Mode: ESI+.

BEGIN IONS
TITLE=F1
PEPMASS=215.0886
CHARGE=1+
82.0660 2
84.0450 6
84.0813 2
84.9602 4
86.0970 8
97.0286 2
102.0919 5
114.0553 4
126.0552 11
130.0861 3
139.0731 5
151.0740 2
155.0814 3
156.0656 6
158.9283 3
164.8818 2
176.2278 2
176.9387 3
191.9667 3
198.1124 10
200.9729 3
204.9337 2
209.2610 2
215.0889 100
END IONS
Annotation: Neutral losses: CH2O2 + H2O to 151.0740. tR 1.0 min.

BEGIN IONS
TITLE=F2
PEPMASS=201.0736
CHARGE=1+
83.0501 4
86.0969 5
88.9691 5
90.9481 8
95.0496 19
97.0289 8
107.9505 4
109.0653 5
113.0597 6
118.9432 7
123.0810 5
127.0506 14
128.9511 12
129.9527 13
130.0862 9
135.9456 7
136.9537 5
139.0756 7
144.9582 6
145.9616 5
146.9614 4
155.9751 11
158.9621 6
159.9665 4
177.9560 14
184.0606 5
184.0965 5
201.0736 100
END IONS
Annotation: Likely inorganic or metal-containing ion. This scan alone may not settle the call. Estimated probability 0.78. tR 0.9 min.

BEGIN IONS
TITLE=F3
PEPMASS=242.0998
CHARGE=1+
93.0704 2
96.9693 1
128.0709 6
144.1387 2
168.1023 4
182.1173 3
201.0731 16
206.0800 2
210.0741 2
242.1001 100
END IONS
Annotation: Neutral losses: CH4O to 210.0741, 2 H2O to 206.0800. Best ion formula, uncertain: C9H17NNaO5+. This scan alone may not settle the call. tR 0.9 min.

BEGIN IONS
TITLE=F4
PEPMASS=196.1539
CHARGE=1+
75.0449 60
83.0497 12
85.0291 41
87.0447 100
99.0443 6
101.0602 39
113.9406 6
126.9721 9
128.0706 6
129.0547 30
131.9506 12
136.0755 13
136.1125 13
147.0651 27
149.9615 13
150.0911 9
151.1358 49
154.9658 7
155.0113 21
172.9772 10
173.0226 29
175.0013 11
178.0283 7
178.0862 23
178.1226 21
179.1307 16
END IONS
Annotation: Ion C8H22NO4+, likely [M+NH4]+ of C8H18O4; structure open. tR 0.9 min.

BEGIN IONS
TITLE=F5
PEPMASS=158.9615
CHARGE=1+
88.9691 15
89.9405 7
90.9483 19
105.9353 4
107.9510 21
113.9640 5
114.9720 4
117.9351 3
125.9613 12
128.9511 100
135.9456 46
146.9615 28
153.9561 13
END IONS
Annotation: Likely inorganic or metal-containing ion. Estimated probability 0.80. tR 0.9 min.

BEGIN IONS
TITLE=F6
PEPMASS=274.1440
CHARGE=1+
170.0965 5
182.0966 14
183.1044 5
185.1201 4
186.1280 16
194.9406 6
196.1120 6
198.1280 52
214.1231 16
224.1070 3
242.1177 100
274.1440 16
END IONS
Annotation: Neutral losses: CH4O to 242.1177, C2H4O2 to 214.1231. Likely beta-ERYTHROIDINE, COC1C=CC2=CCN3CCC4=C(CC(=O)OC4)C23C1 (C16H19NO3, [M+H]+). Estimated probability 0.72. tR 0.9 min.
Candidates for C16H19NO3 [M+H]+, with the chance of each: 0.72 beta-ERYTHROIDINE, COC1C=CC2=CCN3CCC4=C(CC(=O)OC4)C23C1; 0.28 not listed

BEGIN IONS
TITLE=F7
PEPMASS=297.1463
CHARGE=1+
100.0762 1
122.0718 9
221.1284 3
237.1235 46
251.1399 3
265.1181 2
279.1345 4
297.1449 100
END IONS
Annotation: Best ion formula, uncertain: C14H21N2O5+. This scan alone may not settle the call. Estimated probability 0.73. tR 0.9 min.

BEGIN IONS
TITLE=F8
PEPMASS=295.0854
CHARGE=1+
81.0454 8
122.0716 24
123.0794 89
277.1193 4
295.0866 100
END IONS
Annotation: Fragment formulas: 122.0716 C6H8N3+, 81.0454 C4H5N2+. Ion C12H15N4O3S+, likely [M+H]+ of C12H14N4O3S; structure open. Estimated probability 0.70. tR 1.0 min.
Candidates for C12H14N4O3S [M+H]+, with the chance of each: 0.13 Cc1ncc(Cn2c(C)c(CC(=O)O)sc2=O)c(N)n1 (in silico); 0.87 not listed

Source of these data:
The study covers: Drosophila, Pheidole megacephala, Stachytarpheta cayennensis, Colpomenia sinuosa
Acquired on: Q Exactive
Preparation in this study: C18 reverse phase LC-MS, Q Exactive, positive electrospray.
Run details: latitude and longitude as deposited: 21.64 N, 158.06 W; material: seawater dissolved organic matter; method: C18 reverse phase, positive mode, Q Exactive; extract: methanol (100%)
Dataset: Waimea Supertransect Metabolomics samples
